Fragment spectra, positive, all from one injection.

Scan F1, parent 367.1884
180.9899 100 <C6H6KO4+ (C12H26O lost)>
152.9949 15 <C5H6KO3+>
162.9791 13 <C6H4KO3+>
237.0523 12 <C10H14KO4+ (C8H18O lost)>
255.0629 7 <C10H16KO5+ (C8H16 lost)>
134.9845 5 <C5H4KO2+>
Annotation?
Ion C18H32KO5+, likely [M+K]+ of C18H32O5; structure open. This ion alone may not settle the call. (p = 0.89). Retention 4.8 min.

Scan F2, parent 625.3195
211.0944 100 <C9H16NaO4+>
125.0964 53 <C8H13O+>
227.1279 46 <C12H19O4+>
97.1013 42 <C7H13+>
437.2150 37 <C21H34NaO8+ (C9H16O4 lost)>
625.3193 29 <C30H50NaO12+ (precursor)>
189.1124 15 <C9H17O4+>
171.1018 12 <C9H15O3+>
107.0855 12 <C8H11+>
83.0856 11 <C6H11+>
212.0983 10
438.2185 10
228.1318 8
55.0548 8 <C4H7+>
67.0547 7 <C5H7+>
81.0702 7 <C6H9+>
126.1002 6
109.1014 5 <C8H13+>
135.0810 5 <C9H11O+>
79.0546 5 <C6H7+>
123.0808 4 <C8H11O+>
95.0856 4 <C7H11+>
Which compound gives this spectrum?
Ion formula probably C30H50NaO12+. Retention 4.8 min.

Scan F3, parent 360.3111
189.1125 100 <C9H17O4+ (C11H25N lost)>
109.1013 67 <C8H13+>
137.0965 56 <C9H13O+>
171.1018 53 <C9H15O3+ (C11H27NO lost)>
279.2319 53 <C18H31O2+ (C2H11NO2 lost)>
95.0856 52 <C7H11+>
155.1069 48 <C9H15O2+>
125.0964 47 <C8H13O+>
139.1120 40 <C9H15O+>
264.2322 36 <C17H30NO+ (C3H12O3 lost)>
81.0700 31 <C6H9+>
133.1014 28 <C10H13+>
157.1225 27 <C9H17O2+>
67.0546 27 <C5H7+>
107.0856 27 <C8H11+>
165.0910 26 <C10H13O2+ (C10H29NO2 lost)>
97.1013 25 <C7H13+>
163.0755 23
119.0858 23 <C9H11+>
121.1015 22 <C9H13+>
151.1123 21 <C10H15O+>
147.1174 20 <C11H15+>
153.0913 20 <C9H13O2+>
183.1024 20 <C10H15O3+ (C10H27NO lost)>
93.0701 19 <C7H9+>
201.1131 19
83.0859 18 <C6H11+>
297.2430 18 <C18H33O3+ (C2H9NO lost)>
What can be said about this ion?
Ion formula probably C20H42NO4+. (p = 0.81). Retention 4.8 min.

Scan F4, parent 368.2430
100.0757 100
310.2740 59
180.9899 44
83.0493 19 <C5H7O+>
152.9950 12
162.9790 7
181.9931 7
177.0548 6 <C10H9O3+ (C10H25NO2 lost)>
93.0699 5 <C7H9+>
81.0700 5 <C6H9+>
163.0753 5 <C10H11O2+>
121.1013 4 <C9H13+>
57.0703 4 <C4H9+>
Which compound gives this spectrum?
Ion formula probably C20H34NO5+. (p = 0.81). Retention 4.8 min.

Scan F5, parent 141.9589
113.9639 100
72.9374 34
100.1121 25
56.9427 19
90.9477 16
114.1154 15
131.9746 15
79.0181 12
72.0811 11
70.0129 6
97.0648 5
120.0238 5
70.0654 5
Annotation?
Likely inorganic or metal-containing ion. (p = 0.80). Retention 4.9 min.

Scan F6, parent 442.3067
150.1279 100 <C10H16N+>
275.2119 97 <C17H27N2O+ (C9H13NO2 lost)>
317.2227 67 <C19H29N2O2+ (C7H11NO lost)>
138.1281 39 <C9H16N+>
180.1021 37 <C10H14NO2+>
95.0856 34 <C7H11+>
138.0918 33 <C8H12NO+>
81.0700 29 <C6H9+>
149.0966 26 <C10H13O+>
109.1016 22 <C8H13+>
389.2694 21
371.2585 21 <C24H35O3+ (C2H5N3 lost)>
136.1128 20 <C9H14N+>
133.1016 19 <C10H13+>
89.0599 19
247.2178 18 <C16H27N2+ (C10H13NO3 lost)>
318.2266 18
276.2151 17
107.0858 17 <C8H11+>
93.0701 16 <C7H9+>
69.0703 15 <C5H9+>
123.0808 14 <C8H11O+>
67.0546 13 <C5H7+>
99.0442 13 <C5H7O2+>
121.1016 13 <C9H13+>
159.1170 13 <C12H15+>
300.2622 12
99.0805 11 <C6H11O+>
Annotation?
Ion C26H40N3O3+, likely [M+H]+ of C26H39N3O3; structure open. (p = 0.73). Retention 4.9 min.

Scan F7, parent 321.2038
321.2037 100 <C17H30NaO4+ (precursor)>
259.1694 13
95.0856 4 <C7H11+>
81.0700 3 <C6H9+>
71.0858 3 <C5H11+>
107.0856 3 <C8H11+>
69.0702 2 <C5H9+>
133.1013 2 <C10H13+ (C7H17NaO4 lost)>
139.0758 2 <C8H11O2+ (C9H19NaO2 lost)>
304.1911 2
93.0698 2 <C7H9+>
80.0496 2
290.1751 2
167.1069 2 <C10H15O2+ (C7H15NaO2 lost)>
303.2323 2
197.1903 2 <C13H25O+ (C4H5NaO3 lost)>
99.0804 1 <C6H11O+>
57.0703 1 <C4H9+>
287.1642 1
67.0545 1 <C5H7+>
83.0857 1 <C6H11+>
97.0650 1 <C6H9O+>
151.1119 1 <C10H15O+ (C7H15NaO3 lost)>
305.1743 1
157.0856 1 <C8H13O3+ (C9H17NaO lost)>
97.1010 1 <C7H13+>
125.0964 1 <C8H13O+ (C9H17NaO3 lost)>
165.0914 1 <C10H13O2+ (C7H17NaO2 lost)>
What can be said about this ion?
Ion C17H30NaO4+, likely [M+Na]+ of C17H30O4; structure open. This ion alone may not settle the call. (p = 0.82). Retention 4.9 min.

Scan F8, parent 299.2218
281.2111 100 <C17H29O3+ (H2O lost)>
263.2005 55 <C17H27O2+ (2 H2O lost)>
151.1119 26 <C10H15O+ (C7H16O3 lost)>
71.0858 25 <C5H11+>
282.2148 22
89.0597 21
60.0448 18
109.1014 16 <C8H13+ (C9H18O4 lost)>
95.0856 15 <C7H11+>
133.0862 13
67.0546 13 <C5H7+>
99.0805 13 <C6H11O+>
81.0700 12 <C6H9+>
264.2041 11
69.0702 10 <C5H9+>
57.0703 9 <C4H9+>
282.2789 9
97.1013 9 <C7H13+>
107.0857 9 <C8H11+ (C9H20O4 lost)>
93.0699 8 <C7H9+>
137.0964 8 <C9H13O+ (C8H18O3 lost)>
121.1013 8 <C9H13+ (C8H18O4 lost)>
283.1760 7
147.1168 7 <C11H15+ (C6H16O4 lost)>
83.0857 6 <C6H11+>
127.1122 6 <C8H15O+ (C9H16O3 lost)>
119.0859 5 <C9H11+ (C8H20O4 lost)>
165.1272 5 <C11H17O+ (C6H14O3 lost)>
Identity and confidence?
Ion C17H31O4+, likely [M+H]+ of C17H30O4; structure open. (p = 0.84). Retention 4.9 min.

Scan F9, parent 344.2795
89.0598 100
293.2113 74
81.0701 60 <C6H9+>
133.0863 54
109.1014 53 <C8H13+>
265.2168 46 <C17H29O2+ (C2H9NO2 lost)>
95.0856 46 <C7H11+>
139.1121 45 <C9H15O+>
291.1960 45
125.0966 37 <C8H13O+>
133.1014 35 <C10H13+>
121.1014 34 <C9H13+>
247.2058 33 <C17H27O+ (C2H11NO3 lost)>
97.1012 31 <C7H13+>
151.1120 27 <C10H15O+ (C9H23NO3 lost)>
67.0546 27 <C5H7+>
275.2012 27
83.0857 26 <C6H11+>
327.2010 25
107.0855 25 <C8H11+>
281.2114 23 <C17H29O3+ (C2H9NO lost)>
123.0806 23 <C8H11O+>
311.2219 22
137.0964 22 <C9H13O+>
93.0698 22 <C7H9+>
123.1169 22 <C9H15+>
69.0702 21 <C5H9+>
57.0703 21 <C4H9+>
What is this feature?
Ion C19H38NO4+, likely [M+NH4]+ of C19H34O4; structure open. (p = 0.89). Retention 4.9 min.

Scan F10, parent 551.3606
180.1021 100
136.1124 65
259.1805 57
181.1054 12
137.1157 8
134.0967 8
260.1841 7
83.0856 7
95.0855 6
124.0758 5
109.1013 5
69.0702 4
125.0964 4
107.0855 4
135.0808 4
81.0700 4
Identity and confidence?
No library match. Formula: undetermined. Small ions: 136.1124 C9H14N+, 134.0967 C9H12N+, 124.0758 C7H10NO+, 95.0855 C7H11+, 83.0856 C6H11+. Retention 4.9 min.

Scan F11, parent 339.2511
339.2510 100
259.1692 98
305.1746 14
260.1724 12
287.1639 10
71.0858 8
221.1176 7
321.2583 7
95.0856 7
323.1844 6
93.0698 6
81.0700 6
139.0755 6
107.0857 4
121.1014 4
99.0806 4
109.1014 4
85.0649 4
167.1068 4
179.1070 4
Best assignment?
Ion formula probably C18H36NaO4+. Retention 4.9 min.

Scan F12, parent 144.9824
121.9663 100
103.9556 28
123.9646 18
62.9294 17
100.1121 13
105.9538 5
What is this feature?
Likely inorganic or metal-containing ion. (p = 0.80). Retention 4.9 min.

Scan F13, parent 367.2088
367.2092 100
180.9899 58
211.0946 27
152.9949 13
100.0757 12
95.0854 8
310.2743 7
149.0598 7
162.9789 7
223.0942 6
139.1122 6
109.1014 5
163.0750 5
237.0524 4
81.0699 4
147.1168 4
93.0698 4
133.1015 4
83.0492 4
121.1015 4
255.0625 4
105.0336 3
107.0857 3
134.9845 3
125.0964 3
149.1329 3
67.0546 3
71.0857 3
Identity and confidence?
Ion formula probably C18H32NaO6+. This scan alone may not settle the call. Retention 4.9 min.

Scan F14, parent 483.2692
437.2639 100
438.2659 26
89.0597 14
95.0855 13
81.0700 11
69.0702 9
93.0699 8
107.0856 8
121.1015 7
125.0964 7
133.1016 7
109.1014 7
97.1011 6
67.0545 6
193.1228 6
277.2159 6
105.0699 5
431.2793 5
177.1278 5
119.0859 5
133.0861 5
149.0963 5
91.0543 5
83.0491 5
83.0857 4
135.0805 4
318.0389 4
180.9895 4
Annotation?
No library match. Candidate ion formulas, none certain: C24H39N2O8+ (score 0.49, explains 88%). Neutral losses: CH2O2 to 437.2639. Small ions: 133.1016 C10H13+, 125.0964 C8H13O+, 121.1015 C9H13+, 109.1014 C8H13+, 107.0856 C8H11+, 105.0699 C8H9+, 97.1011 C7H13+, 95.0855 C7H11+, 93.0699 C7H9+, 89.0597 C4H9O2+, 81.0700 C6H9+, 69.0702 C5H9+, 67.0545 C5H7+. Retention 5.0 min.

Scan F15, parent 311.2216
155.1067 100 <C9H15O2+ (C9H16O2 lost)>
293.2110 95 <C18H29O3+ (H2O lost)>
95.0855 82 <C7H11+>
227.0702 62
137.0964 59 <C9H13O+ (C9H18O3 lost)>
109.1013 41 <C8H13+>
169.0649 33
151.1119 33 <C10H15O+ (C8H16O3 lost)>
112.0758 32
119.0857 31 <C9H11+ (C9H20O4 lost)>
133.1014 29 <C10H13+ (C8H18O4 lost)>
275.2006 29 <C18H27O2+ (2 H2O lost)>
93.0699 27 <C7H9+>
123.0806 25 <C8H11O+ (C10H20O3 lost)>
67.0546 24 <C5H7+>
294.2144 23
81.0700 22 <C6H9+>
71.0858 21 <C5H11+>
91.0542 16 <C7H7+>
69.0702 16 <C5H9+>
277.2162 15
199.0758 13
57.0703 13 <C4H9+>
99.0804 13 <C6H11O+>
295.2278 12
85.0285 12 <C4H5O2+>
141.0701 12 <C11H9+ (C7H22O4 lost)>
55.0547 11 <C4H7+>
Annotation?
Ion formula probably C18H31O4+. (p = 0.77). Retention 5.0 min.

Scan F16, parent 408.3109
355.2632 100 <C24H35O2+ (2 H2O + NH3 lost)>
337.2526 49 <C24H33O+ (H9NO3 lost)>
373.2737 35 <C24H37O3+ (H2O + NH3 lost)>
356.2666 30
338.2560 13
319.2419 10 <C24H31+ (H11NO4 lost)>
374.2770 10
213.1640 9 <C16H21+ (C8H21NO4 lost)>
408.3109 6 <C24H42NO4+ (precursor)>
159.1168 6 <C12H15+>
357.2802 6
135.1171 5 <C10H15+>
107.0856 5 <C8H11+>
121.1014 5 <C9H13+>
227.1795 5
147.1170 5 <C11H15+>
161.1325 5 <C12H17+>
285.2213 4
133.1015 4 <C10H13+>
Identity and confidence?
Tentatively 7alpha-hydroxy-3-oxo-5beta-cholan-24-oate, CC(CCC(=O)O)C1CCC2C3C(O)CC4CC(=O)CCC4(C)C3CCC12C or a related isomer (C24H38O4, [M+NH4]+). Likely class: Steroids and steroid derivatives. (p = 0.68). Retention 5.0 min.
Possible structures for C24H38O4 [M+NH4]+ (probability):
Apocholic acid, CC(CCC(=O)O)C1CCC2=C3CCC4CC(O)CCC4(C)C3CC(O)C21C (0.30)
7alpha-hydroxy-3-oxo-5beta-cholan-24-oate, CC(CCC(=O)O)C1CCC2C3C(O)CC4CC(=O)CCC4(C)C3CCC12C (0.12)
not listed (0.58)

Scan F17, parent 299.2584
81.0701 100 <C6H9+>
95.0856 94 <C7H11+>
97.1013 82 <C7H13+>
83.0857 82 <C6H11+>
69.0702 71 <C5H9+>
57.0703 65 <C4H9+>
71.0858 61 <C5H11+>
109.1014 57 <C8H13+ (C10H22O3 lost)>
89.0598 53
282.2791 41
245.2264 40 <C18H29+ (3 H2O lost)>
123.1171 40 <C9H15+ (C9H20O3 lost)>
67.0546 39 <C5H7+>
111.1171 38 <C8H15+ (C10H20O3 lost)>
263.2369 30 <C18H31O+ (2 H2O lost)>
121.1014 28 <C9H13+ (C9H22O3 lost)>
55.0547 28 <C4H7+>
133.1015 27 <C10H13+ (C8H22O3 lost)>
93.0700 24 <C7H9+>
299.2579 24 <C18H35O3+ (precursor)>
147.1171 24 <C11H15+ (C7H20O3 lost)>
85.1013 23 <C6H13+>
133.0862 23
283.1753 23
155.1432 22 <C10H19O+ (C8H16O2 lost)>
141.1278 21 <C9H17O+ (C9H18O2 lost)>
137.1328 21 <C10H17+ (C8H18O3 lost)>
161.1325 21 <C12H17+ (C6H18O3 lost)>
Which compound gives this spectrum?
Ion C18H35O3+, likely [M+H]+ of C18H34O3; structure open. Likely class: Fatty Acyls. (p = 0.83). Retention 5.0 min.
Possible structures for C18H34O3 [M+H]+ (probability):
9-Oxooctadecanoic acid, CCCCCCCCCC(=O)CCCCCCCC(=O)O (0.30)
10-Oxooctadecanoic acid, CCCCCCCCC(=O)CCCCCCCCC(=O)O (0.05)
FA 18:1+1O, CCCCCCCCC1OC1CCCCCCCC(=O)O (0.04)
not listed (0.61)

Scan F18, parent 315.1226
149.0597 100 <C9H9O2+ (*CCOC(=O)c1ccccc1)>
105.0335 18 <C7H5O+ benzoyl>
150.0630 10
What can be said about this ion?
Likely Diethylene glycol dibenzoate, O=C(OCCOCCOC(=O)c1ccccc1)c1ccccc1 (C18H18O5, [M+H]+). (p = 0.84). Retention 5.0 min.
Possible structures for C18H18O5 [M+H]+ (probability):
Diethylene glycol dibenzoate, O=C(OCCOCCOC(=O)c1ccccc1)c1ccccc1 (0.84)
not listed (0.16)

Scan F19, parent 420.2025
149.0599 100 <C9H9O2+ (*CCOC(=O)c1ccccc1)>
187.0241 18 <C7H7O6+>
141.0186 18 <C6H5O4+>
169.0132 13 <C7H5O5+>
159.0288 12 <C6H7O5+>
150.0632 8
105.0335 8 <C7H5O+ benzoyl>
215.0184 8 <C8H7O7+>
123.0078 5
Identity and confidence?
Likely 2-[2-[2-(2-benzoyloxyethoxy)ethoxy]ethoxy]ethyl benzoate, O=C(OCCOCCOCCOCCOC(=O)c1ccccc1)c1ccccc1 (C22H26O7, [M+NH4]+). Likely class: Benzene and substituted derivatives. (p = 0.74). Retention 5.0 min.
Possible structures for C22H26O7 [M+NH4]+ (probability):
2-[2-[2-(2-benzoyloxyethoxy)ethoxy]ethoxy]ethyl benzoate, O=C(OCCOCCOCCOCCOC(=O)c1ccccc1)c1ccccc1 (0.74)
not listed (0.26)

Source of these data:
Source: Homo sapiens
MS platform: Q Exactive
Study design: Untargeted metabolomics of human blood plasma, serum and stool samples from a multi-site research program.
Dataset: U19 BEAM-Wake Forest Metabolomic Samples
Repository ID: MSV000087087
